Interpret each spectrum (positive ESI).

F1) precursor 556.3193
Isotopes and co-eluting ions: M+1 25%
msms = {70.0651: (999, "C4H8N+"), 72.0810: (484, "C4H10N+"), 84.0808: (339, "C5H10N+"), 110.0712: (161, "C5H8N3+"), 139.0863: (818, "C7H11N2O+"), 167.0817: (460, "C8H11N2O2+"), 175.1188: (239, "C6H15N4O2+"), 209.0931: 357, 226.1182: (255, "C10H16N3O3+"), 283.1363: (166, "C7H19N6O6+"), 316.8957: 147, 354.2150: (473, "C18H30N2O5+•"), 556.3195: (844, "precursor")}
Result: Likely formula C23H41N9O7 ([M+H]+, ion C23H42N9O7+). Class: Polypeptides. Elutes at 12.5 min. Energy setting: 50.

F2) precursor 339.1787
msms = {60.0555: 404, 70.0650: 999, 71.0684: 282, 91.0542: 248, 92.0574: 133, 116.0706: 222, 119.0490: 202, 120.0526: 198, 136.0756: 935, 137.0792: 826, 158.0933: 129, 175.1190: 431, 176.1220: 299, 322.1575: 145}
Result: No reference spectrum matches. Formula candidates: C12H28N4O5P+ (72% of fragment height). By mass alone: 136.0756 C8H10NO+, 116.0706 C5H10NO2+, 91.0542 C7H7+, 70.0650 C4H8N+. Often a marker: 136.0756 (tyrosine immonium), 91.0542 (benzyl or tropylium), 70.0650 (proline immonium); isomers are possible. The spectrum may be mixed. Elutes at 12.5 min. Energy setting: 50.

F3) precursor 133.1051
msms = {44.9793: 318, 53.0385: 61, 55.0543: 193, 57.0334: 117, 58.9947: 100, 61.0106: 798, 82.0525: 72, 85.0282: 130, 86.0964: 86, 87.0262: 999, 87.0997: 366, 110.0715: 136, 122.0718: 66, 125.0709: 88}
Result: Ion formula C6H14NO2+; adduct and structure open. What was isolated is the M+1 isotope of that ion. The spectrum may be mixed. Elutes at 12.5 min. Energy setting: 50.

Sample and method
MS platform: Thermo Orbitrap Exploris 240
Run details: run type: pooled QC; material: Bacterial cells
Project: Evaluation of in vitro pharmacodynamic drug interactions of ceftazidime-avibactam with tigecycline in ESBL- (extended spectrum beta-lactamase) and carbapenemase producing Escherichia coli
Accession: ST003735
